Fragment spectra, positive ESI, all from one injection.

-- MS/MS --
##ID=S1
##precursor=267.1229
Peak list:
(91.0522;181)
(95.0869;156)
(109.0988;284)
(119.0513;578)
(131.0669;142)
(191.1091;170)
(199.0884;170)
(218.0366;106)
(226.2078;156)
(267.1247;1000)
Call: Composition C14H19O5+; not identified further. This scan alone may not settle the call. Some main peaks are unassigned, so the spectrum may be mixed. Retention 5.3 min.

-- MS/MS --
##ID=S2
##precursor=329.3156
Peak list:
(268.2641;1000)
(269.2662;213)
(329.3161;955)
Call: Likely N,N-dimethyl-3-(tetradecanoylamino)propan-1-amine oxide, CCCCCCCCCCCCCC(=O)NCCC[N+](C)(C)[O-] or a close isomer (C19H40N2O2, [M+H]+). Estimated probability 0.74. Retention 5.3 min.
Fragment ions: m/z 329.3161 C19H41N2O2+ precursor | m/z 268.2641 C17H34NO+ (loss of C2H7NO)
Possible structures for C19H40N2O2 [M+H]+ (probability): N,N-dimethyl-3-(tetradecanoylamino)propan-1-amine oxide, CCCCCCCCCCCCCC(=O)NCCC[N+](C)(C)[O-] 74% | none of these 26%

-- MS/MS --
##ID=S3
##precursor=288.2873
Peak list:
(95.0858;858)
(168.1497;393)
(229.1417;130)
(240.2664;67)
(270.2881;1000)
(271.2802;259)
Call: Composition C17H38NO2+; not identified further. This scan alone may not settle the call. Retention 5.4 min.

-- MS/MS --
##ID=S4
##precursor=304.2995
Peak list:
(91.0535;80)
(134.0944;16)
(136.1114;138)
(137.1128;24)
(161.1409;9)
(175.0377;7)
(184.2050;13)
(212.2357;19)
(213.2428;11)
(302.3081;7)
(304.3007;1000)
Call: Likely formula C21H38N ([M]+, ion C21H38N+). Estimated probability 0.87. Retention 5.4 min.
Fragment ions: m/z 304.3007 C21H38N+ precursor | m/z 212.2357 C14H30N+ (loss of C7H8) | m/z 184.2050 C12H26N+ (loss of C9H12) | m/z 136.1114 C9H14N+ (loss of C12H24) | m/z 91.0535 C7H7+
Possible structures for C21H38N [M]+ (probability): Benzododecinium, CCCCCCCCCCCC[N+](C)(C)Cc1ccccc1 30% | benzyl-dodecan-2-yl-dimethylazanium, CCCCCCCCCCC(C)[N+](C)(C)Cc1ccccc1 5% | none of these 65%

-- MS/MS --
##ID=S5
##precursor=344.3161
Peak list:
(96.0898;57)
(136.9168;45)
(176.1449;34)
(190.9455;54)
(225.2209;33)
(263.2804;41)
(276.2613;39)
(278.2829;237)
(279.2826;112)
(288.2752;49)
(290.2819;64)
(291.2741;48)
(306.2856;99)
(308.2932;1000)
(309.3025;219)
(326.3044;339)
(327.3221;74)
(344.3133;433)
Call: Likely formula C20H41NO3 ([M+H]+, ion C20H42NO3+). This scan alone may not settle the call. Estimated probability 0.78. Retention 5.4 min.
Fragment ions: m/z 344.3133 C20H42NO3+ precursor | m/z 326.3044 C20H40NO2+ (loss of H2O) | m/z 308.2932 C20H38NO+ (loss of 2 H2O) | m/z 290.2819 C20H36N+ (loss of 3 H2O) | m/z 278.2829 C19H36N+ (loss of CH6O3)

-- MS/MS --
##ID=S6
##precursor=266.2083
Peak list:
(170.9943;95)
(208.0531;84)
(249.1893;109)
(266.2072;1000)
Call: Composition C14H29NNaO2+; not identified further. Another ion of the same compound would help confirm this. Retention 5.4 min.

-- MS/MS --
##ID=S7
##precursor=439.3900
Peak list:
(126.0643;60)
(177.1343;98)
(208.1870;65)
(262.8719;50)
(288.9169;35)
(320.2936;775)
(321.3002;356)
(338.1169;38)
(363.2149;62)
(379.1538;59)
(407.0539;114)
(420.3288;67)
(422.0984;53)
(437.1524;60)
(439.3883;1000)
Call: Likely CCCCCC=CCC=CCCCCCCCC(=O)NCCC[N+](C)(C)CC(O)CO or a close isomer (C26H51N2O3, [M]+). This scan alone may not settle the call. Estimated probability 0.70. Retention 5.4 min.
Fragment ions: m/z 439.3883 C26H51N2O3+ precursor | m/z 320.2936 C21H38NO+ (loss of C5H13NO2)
Possible structures for C26H51N2O3 [M]+ (probability): CCCCCC=CCC=CCCCCCCCC(=O)NCCC[N+](C)(C)CC(O)CO 70% | none of these 30%

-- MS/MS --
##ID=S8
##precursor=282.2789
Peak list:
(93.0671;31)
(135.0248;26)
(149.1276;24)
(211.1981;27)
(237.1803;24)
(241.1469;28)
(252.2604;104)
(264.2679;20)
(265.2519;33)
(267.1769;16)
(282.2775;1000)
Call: Ion formula probably C18H36NO+. Retention 5.5 min.

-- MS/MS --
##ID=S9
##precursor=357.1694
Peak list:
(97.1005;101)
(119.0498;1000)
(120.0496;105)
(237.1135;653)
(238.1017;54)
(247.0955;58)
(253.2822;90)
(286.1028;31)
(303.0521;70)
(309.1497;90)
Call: Likely formula C21H24O5 ([M+H]+, ion C21H25O5+). Estimated probability 0.79. Retention 5.5 min.
Fragment ions: m/z 309.1497 C20H21O3+ (loss of CH4O2) | m/z 247.0955 C14H15O4+ (loss of C7H10O) | m/z 237.1135 C13H17O4+ (loss of C8H8O) | m/z 119.0498 C8H7O+ | m/z 97.1005 C7H13+

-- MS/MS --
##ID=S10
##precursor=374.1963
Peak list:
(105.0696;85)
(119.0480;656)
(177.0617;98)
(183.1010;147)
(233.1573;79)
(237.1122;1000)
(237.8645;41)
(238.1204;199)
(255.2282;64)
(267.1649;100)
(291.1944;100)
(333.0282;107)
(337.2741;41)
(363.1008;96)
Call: Ion formula probably C21H28NO5+. Another ion of the same compound would help confirm this. Estimated probability 0.79. Retention 5.5 min.
Fragment ions: m/z 291.1944 C18H27O3+ (loss of C3HNO2) | m/z 238.1204 C13H18O4+• | m/z 237.1122 C13H17O4+ (loss of C8H11NO) | m/z 183.1010 C10H15O3+ (loss of C11H13NO2) | m/z 119.0480 C8H7O+ | m/z 105.0696 C8H9+

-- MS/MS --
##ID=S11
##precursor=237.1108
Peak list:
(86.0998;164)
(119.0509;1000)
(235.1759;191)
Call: Composition C13H17O4+; not identified further. This scan alone may not settle the call. Retention 5.5 min.

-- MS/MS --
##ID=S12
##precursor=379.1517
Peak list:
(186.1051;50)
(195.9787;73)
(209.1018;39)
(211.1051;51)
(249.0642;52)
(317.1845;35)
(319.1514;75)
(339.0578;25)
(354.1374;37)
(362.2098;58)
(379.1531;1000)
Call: Ion formula probably C21H24NaO5+. Another ion of the same compound would help confirm this. Retention 5.5 min.

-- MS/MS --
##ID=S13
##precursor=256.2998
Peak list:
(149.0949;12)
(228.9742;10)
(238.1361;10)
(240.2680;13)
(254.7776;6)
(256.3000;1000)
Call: Composition C17H38N+; not identified further. Retention 5.6 min.

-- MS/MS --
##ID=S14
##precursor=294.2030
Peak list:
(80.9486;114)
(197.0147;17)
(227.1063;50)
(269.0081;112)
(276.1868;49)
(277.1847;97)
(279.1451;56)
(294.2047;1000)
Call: Composition C15H29NNaO3+; not identified further. Another ion of the same compound would help confirm this. Retention 5.7 min.

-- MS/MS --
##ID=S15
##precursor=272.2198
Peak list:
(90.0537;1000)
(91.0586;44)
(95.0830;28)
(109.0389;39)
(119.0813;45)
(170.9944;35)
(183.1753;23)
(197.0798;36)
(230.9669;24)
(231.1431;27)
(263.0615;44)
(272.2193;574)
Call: Tentatively N-Dodecanoyl-N-methylglycine, CCCCCCCCCCCC(=O)N(C)CC(=O)O or a related isomer (C15H29NO3, [M+H]+). Likely class: Carboxylic acids and derivatives. This scan alone may not settle the call. Estimated probability 0.62. Retention 5.8 min.
Fragment ions: m/z 272.2193 C15H30NO3+ precursor | m/z 90.0537 C3H8NO2+ (loss of C12H22O)
Possible structures for C15H29NO3 [M+H]+ (probability): N-Dodecanoyl-N-methylglycine, CCCCCCCCCCCC(=O)N(C)CC(=O)O 62% | 2-(dodecanoylamino)propanoic acid, CCCCCCCCCCCC(=O)NC(C)C(=O)O 5% | none of these 33%

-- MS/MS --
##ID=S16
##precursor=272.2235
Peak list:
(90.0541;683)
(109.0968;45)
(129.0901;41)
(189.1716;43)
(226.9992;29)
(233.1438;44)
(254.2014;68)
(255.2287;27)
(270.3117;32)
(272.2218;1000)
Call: Tentatively N-Dodecanoyl-N-methylglycine, CCCCCCCCCCCC(=O)N(C)CC(=O)O or a related isomer (C15H29NO3, [M+H]+). Likely class: Carboxylic acids and derivatives. Estimated probability 0.64. Retention 5.8 min.
Fragment ions: m/z 272.2218 C15H30NO3+ precursor | m/z 129.0901 C7H13O2+ (loss of C8H17NO) | m/z 90.0541 C3H8NO2+ (loss of C12H22O)
Possible structures for C15H29NO3 [M+H]+ (probability): N-Dodecanoyl-N-methylglycine, CCCCCCCCCCCC(=O)N(C)CC(=O)O 64% | 2-(dodecanoylamino)propanoic acid, CCCCCCCCCCCC(=O)NC(C)C(=O)O 6% | none of these 30%

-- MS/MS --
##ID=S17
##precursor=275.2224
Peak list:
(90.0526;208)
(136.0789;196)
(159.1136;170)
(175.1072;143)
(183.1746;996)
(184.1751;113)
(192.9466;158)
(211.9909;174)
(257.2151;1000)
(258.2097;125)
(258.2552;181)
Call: Composition C15H31O4+; not identified further. Retention 5.8 min.

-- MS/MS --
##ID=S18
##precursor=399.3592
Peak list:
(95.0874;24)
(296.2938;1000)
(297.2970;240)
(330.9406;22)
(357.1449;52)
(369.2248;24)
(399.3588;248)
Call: Likely pendecamaine, CCCCCCCCCCCCCCCC(=O)NCCC[N+](C)(C)CC(=O)[O-] or a close isomer (C23H46N2O3, [M+H]+). This scan alone may not settle the call. Estimated probability 0.75. Retention 5.8 min.
Fragment ions: m/z 399.3588 C23H47N2O3+ precursor | m/z 296.2938 C19H38NO+ (loss of C4H9NO2)
Possible structures for C23H46N2O3 [M+H]+ (probability): pendecamaine, CCCCCCCCCCCCCCCC(=O)NCCC[N+](C)(C)CC(=O)[O-] 75% | none of these 25%

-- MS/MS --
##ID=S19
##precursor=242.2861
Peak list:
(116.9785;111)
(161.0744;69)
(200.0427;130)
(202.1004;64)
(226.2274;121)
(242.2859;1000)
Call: Ion formula probably C16H36N+. This scan alone may not settle the call. Retention 5.9 min.

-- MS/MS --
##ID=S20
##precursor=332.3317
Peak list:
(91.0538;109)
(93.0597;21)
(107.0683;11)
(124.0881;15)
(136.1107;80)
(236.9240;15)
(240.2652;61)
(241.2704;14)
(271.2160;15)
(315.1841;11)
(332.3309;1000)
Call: Tentatively Benzyl-dimethyl-tetradecylammonium, CCCCCCCCCCCCCC[N+](C)(C)Cc1ccccc1 or a related isomer (C23H42N, [M]+). This scan alone may not settle the call. Estimated probability 0.55. Retention 5.9 min.
Fragment ions: m/z 332.3309 C23H42N+ precursor | m/z 136.1107 C9H14N+ (loss of C14H28) | m/z 91.0538 C7H7+
Possible structures (probability): Benzyl-dimethyl-tetradecylammonium, CCCCCCCCCCCCCC[N+](C)(C)Cc1ccccc1 as [M]+ 31% | Piptamine(antibiotic), CCCCCCCCCCCCCCCN(C)Cc1ccccc1 as [M+H]+ 6% | N-benzylhexadecan-1-amine, CCCCCCCCCCCCCCCCNCc1ccccc1 as [M+H]+ 5% | none of these 58%

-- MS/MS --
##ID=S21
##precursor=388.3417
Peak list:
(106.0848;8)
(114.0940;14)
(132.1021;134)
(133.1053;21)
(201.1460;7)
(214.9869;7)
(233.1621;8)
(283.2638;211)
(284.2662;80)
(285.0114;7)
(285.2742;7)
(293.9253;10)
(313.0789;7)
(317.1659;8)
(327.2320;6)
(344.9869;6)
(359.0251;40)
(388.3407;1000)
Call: Ion formula probably C22H46NO4+. This scan alone may not settle the call. Estimated probability 0.77. Retention 5.9 min.
Fragment ions: m/z 388.3407 C22H46NO4+ precursor | m/z 283.2638 C18H35O2+ (loss of C4H11NO2) | m/z 132.1021 C6H14NO2+

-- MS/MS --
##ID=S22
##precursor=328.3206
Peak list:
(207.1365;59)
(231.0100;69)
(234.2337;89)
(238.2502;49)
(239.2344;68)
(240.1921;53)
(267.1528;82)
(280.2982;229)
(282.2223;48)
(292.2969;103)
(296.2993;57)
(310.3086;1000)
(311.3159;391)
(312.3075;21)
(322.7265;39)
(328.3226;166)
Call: Likely formula C20H41NO2 ([M+H]+, ion C20H42NO2+). Estimated probability 0.74. Retention 6.0 min.
Fragment ions: m/z 328.3226 C20H42NO2+ precursor | m/z 310.3086 C20H40NO+ (loss of H2O) | m/z 280.2982 C19H38N+ (loss of CH4O2)
Possible structures for C20H41NO2 [M+H]+ (probability): N,N-Dimethylsphingosine, CCCCCCCCCCCCCC=CC(O)C(CO)N(C)C 34% | 2-(methylamino)nonadec-4-ene-1,3-diol, CCCCCCCCCCCCCCC=CC(O)C(CO)NC 6% | NAE 18:0, CCCCCCCCCCCCCCCCCC(=O)NCCO 5% | none of these 55%

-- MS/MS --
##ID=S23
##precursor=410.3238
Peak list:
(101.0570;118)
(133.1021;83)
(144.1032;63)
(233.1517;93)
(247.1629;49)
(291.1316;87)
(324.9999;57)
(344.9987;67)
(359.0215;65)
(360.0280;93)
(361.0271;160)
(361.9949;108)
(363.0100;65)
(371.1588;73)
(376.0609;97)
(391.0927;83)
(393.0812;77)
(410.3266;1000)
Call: Ion formula probably C24H44NO4+. This scan alone may not settle the call. Retention 6.0 min.

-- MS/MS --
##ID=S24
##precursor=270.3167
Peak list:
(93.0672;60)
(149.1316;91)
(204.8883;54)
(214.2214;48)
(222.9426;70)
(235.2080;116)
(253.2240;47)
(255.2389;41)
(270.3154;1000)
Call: Ion formula probably C18H40N+. This scan alone may not settle the call. Retention 6.0 min.

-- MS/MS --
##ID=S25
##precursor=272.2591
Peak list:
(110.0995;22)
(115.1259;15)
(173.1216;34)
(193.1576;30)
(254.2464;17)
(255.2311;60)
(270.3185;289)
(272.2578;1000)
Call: Composition C16H34NO2+; not identified further. This scan alone may not settle the call. Retention 6.1 min.

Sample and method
Organism: Homo sapiens
MS platform: maXis
Preparation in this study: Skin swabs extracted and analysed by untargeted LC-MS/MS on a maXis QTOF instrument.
Clinical group: psoriasis
Material: skin swab
Title: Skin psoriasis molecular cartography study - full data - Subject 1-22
